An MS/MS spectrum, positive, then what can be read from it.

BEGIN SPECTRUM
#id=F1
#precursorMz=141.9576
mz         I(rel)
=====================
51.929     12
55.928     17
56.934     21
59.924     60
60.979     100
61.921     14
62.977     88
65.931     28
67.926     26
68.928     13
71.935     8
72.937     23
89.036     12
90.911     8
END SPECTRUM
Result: Likely inorganic or metal-containing ion. Confidence 0.80. It comes off at 2.3 min.

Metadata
Organism or sample type: Tasmannia piperita
Instrument: Xevo G2 XS Tof
Preparation in this study: Plant extract analysed by UPLC-QTOF (Xevo G2 XS) in data-dependent acquisition mode.
Material: plant extract
Method: collision energy ramp 45-60 V
Study: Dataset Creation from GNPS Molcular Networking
